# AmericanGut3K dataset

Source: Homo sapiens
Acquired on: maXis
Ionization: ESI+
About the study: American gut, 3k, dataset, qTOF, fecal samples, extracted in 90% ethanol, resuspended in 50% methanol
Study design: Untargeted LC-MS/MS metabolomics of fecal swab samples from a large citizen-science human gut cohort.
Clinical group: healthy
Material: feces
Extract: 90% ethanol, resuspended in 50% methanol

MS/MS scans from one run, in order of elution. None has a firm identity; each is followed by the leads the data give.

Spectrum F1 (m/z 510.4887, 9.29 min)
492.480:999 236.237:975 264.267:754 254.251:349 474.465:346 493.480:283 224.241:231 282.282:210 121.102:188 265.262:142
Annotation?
The ion is C32H64NO3+. A better scan would help confirm this.

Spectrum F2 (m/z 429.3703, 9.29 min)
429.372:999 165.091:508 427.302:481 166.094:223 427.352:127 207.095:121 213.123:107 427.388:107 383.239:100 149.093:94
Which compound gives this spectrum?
The ion is C29H49O2+. A better scan would help confirm this.

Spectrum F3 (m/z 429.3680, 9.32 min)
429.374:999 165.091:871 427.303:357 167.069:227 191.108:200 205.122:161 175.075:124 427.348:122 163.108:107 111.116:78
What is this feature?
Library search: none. No confident formula. Fragments with one fitting formula: 111.116 C8H15+.

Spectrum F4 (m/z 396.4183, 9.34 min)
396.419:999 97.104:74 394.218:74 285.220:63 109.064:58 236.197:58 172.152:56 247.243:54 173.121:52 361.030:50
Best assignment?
Ion formula probably C26H54NO+. A better scan would help confirm this.

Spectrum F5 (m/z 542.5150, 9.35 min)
542.511:999[C33H68NO4+ precursor] 524.504:720[C33H66NO3+ loss of H2O] 525.514:431 252.269:331[C17H34N+] 270.279:329[C17H36NO+] 312.252:225 540.530:134 524.444:93 271.279:76 506.490:70[C33H64NO2+ loss of 2 H2O]
Best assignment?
Likely formula C33H67NO4 ([M+H]+, ion C33H68NO4+). Class: Sphingolipids. A better scan would help confirm this. Confidence 0.92.

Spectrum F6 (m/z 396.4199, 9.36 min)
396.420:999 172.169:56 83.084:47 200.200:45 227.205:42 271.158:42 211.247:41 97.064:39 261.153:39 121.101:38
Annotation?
Ion formula probably C26H54NO+.

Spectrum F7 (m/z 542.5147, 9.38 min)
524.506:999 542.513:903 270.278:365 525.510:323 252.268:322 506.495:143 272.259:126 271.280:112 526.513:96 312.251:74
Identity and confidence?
The ion is C33H68NO4+. A better scan would help confirm this.

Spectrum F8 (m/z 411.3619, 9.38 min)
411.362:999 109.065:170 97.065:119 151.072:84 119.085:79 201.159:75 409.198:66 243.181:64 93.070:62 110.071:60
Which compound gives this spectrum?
Ion formula probably C29H47O+.

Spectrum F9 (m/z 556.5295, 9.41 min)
556.531:999[C34H70NO4+ precursor] 536.502:916 538.517:730[C34H68NO3+ loss of H2O] 554.516:651 284.294:483[C18H38NO+] 266.284:422[C18H36N+] 537.511:350 253.217:272[C16H29O2+] 520.512:202 539.518:186
Best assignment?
The ion is C34H70NO4+. Class: Sphingolipids. Confidence 1.00.

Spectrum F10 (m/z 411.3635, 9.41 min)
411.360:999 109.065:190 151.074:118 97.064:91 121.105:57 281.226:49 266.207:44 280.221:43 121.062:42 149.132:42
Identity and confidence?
Ion formula probably C29H47O+. A better scan would help confirm this.

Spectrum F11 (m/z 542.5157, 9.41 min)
542.516:999[C33H68NO4+ precursor] 524.508:869 270.279:435[C17H36NO+] 525.506:374 252.269:291[C17H34N+] 272.257:267[C16H34NO2+] 540.307:107 271.281:95 526.505:87 87.045:84
Annotation?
The ion is C33H68NO4+. A better scan would help confirm this. Confidence 0.96.

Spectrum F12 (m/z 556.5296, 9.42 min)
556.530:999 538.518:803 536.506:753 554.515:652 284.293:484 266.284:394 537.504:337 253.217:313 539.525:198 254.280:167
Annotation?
The ion is C34H70NO4+. A better scan would help confirm this.

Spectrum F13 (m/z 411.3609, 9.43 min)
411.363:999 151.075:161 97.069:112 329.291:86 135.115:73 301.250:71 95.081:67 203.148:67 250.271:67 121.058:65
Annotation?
Ion formula probably C29H47O+. A better scan would help confirm this.

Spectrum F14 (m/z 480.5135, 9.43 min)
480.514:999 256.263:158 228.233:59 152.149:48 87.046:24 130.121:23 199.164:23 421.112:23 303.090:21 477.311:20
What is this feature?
The ion is C32H66NO+.

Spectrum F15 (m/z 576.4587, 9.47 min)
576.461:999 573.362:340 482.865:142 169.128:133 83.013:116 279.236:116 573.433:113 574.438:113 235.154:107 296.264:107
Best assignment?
Ion formula probably C33H63NNaO5+. Another ion of the same compound would help confirm this.

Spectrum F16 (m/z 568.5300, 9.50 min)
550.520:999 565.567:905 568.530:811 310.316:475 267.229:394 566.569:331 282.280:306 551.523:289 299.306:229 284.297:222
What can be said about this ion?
The ion is C35H70NO4+. A better scan would help confirm this.

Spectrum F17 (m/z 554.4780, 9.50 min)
264.269:999[C18H34N+] 536.508:707 518.494:303 312.253:240[C18H34NO3+] 282.280:176[C18H36NO+] 538.517:159 252.266:155[C17H34N+] 537.508:141 330.260:130 326.271:115
Identity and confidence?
[M+H]+ of C33H63NO5; a weak lead is CC(C)CCCCCCCCCCCC(=O)OC(CCCCCCCCCCC(C)C)CC(=O)NCC(=O)O or something close to it. Class: Carboxylic acids and derivatives. Confidence 0.52.
Possible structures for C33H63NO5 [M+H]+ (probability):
- CC(C)CCCCCCCCCCCC(=O)OC(CCCCCCCCCCC(C)C)CC(=O)NCC(=O)O, p=23%
- Topostin B-553, CCCCCCCCCCCCCC(CC(=O)NCC(=O)O)OC(=O)CCCCCCCCCCCC(C)C, p=4%
- none of these, p=73%

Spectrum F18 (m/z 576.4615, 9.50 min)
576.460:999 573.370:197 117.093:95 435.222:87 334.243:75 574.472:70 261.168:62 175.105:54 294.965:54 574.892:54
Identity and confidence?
The ion is C33H63NNaO5+. Another ion of the same compound would help confirm this.

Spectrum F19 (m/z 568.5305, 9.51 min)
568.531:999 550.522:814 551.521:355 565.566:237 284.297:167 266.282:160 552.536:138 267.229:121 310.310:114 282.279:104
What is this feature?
The ion is C35H70NO4+. A better scan would help confirm this.

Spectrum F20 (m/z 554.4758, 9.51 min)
312.254:999[C18H34NO3+] 264.269:717[C18H34N+] 536.502:469 330.256:355 518.496:312 313.257:266 76.039:256[C2H6NO2+] 237.218:252 537.508:228 265.270:158
Identity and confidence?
[M+H]+ of C33H63NO5; a weak lead is CC(C)CCCCCCCCCCCC(=O)OC(CCCCCCCCCCC(C)C)CC(=O)NCC(=O)O or something close to it. Class: Carboxylic acids and derivatives. Confidence 0.52.
Possible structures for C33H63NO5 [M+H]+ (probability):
- CC(C)CCCCCCCCCCCC(=O)OC(CCCCCCCCCCC(C)C)CC(=O)NCC(=O)O, p=15%
- Topostin B-553, CCCCCCCCCCCCCC(CC(=O)NCC(=O)O)OC(=O)CCCCCCCCCCCC(C)C, p=10%
- none of these, p=75%

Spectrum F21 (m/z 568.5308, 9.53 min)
568.528:999[C35H70NO4+ precursor] 550.519:911[C35H68NO3+ loss of H2O] 551.521:389 552.535:317 266.285:283 284.294:281[C18H38NO+] 565.567:258 310.307:134[C20H40NO+] 267.229:128[C17H31O2+] 282.280:114
What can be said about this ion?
A weak lead: Cer 35:1;O3, C35H69NO4, [M+H]+. A better scan would help confirm this. Confidence 0.54.

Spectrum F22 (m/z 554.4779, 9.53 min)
312.253:999[C18H34NO3+] 264.267:303[C18H34N+] 330.266:270 536.502:243 237.221:224[C16H29O+] 313.259:216 554.471:168[C33H64NO5+ precursor] 76.040:166[C2H6NO2+] 537.508:137 331.265:93
What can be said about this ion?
[M+H]+ of C33H63NO5; a weak lead is CC(C)CCCCCCCCCCCC(=O)OC(CCCCCCCCCCC(C)C)CC(=O)NCC(=O)O or something close to it. Class: Carboxylic acids and derivatives. Confidence 0.52.
Possible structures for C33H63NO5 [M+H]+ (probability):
- CC(C)CCCCCCCCCCCC(=O)OC(CCCCCCCCCCC(C)C)CC(=O)NCC(=O)O, p=15%
- Topostin B-553, CCCCCCCCCCCCCC(CC(=O)NCC(=O)O)OC(=O)CCCCCCCCCCCC(C)C, p=10%
- none of these, p=75%

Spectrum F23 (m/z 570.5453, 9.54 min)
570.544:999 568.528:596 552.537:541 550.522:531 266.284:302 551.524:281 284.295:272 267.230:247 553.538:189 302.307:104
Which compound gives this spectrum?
The ion is C35H72NO4+.

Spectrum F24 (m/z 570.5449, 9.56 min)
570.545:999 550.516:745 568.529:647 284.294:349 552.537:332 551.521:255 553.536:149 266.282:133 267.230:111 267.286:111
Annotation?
The ion is C35H72NO4+.

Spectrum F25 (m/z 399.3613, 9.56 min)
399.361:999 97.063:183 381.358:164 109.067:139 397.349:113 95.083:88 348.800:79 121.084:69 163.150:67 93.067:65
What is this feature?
The ion is C28H47O+. A better scan would help confirm this.

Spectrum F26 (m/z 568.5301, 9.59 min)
550.519:999[C35H68NO3+ loss of H2O] 568.530:828[C35H70NO4+ precursor] 551.523:420 284.294:276[C18H38NO+] 552.535:276 266.284:258[C18H36N+] 267.232:225[C17H31O2+] 310.310:128[C20H40NO+] 298.307:121[C19H40NO+] 254.284:114[C17H36N+]
What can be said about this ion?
Likely formula C35H69NO4 ([M+H]+, ion C35H70NO4+). Class: Sphingolipids. Confidence 0.87.

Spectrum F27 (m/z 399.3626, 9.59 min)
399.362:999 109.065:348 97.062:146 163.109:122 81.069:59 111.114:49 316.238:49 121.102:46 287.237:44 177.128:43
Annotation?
Likely formula C28H46O ([M+H]+, ion C28H47O+).

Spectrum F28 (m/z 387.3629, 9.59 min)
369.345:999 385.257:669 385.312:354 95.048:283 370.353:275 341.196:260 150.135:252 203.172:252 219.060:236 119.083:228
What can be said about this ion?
Ion formula probably C27H47O+.

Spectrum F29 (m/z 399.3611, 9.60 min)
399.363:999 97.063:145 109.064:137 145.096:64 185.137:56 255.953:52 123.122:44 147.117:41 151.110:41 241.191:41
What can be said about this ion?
The ion is C28H47O+.

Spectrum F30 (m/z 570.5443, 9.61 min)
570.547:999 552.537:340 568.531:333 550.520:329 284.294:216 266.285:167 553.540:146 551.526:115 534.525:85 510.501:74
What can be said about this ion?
The ion is C35H72NO4+.
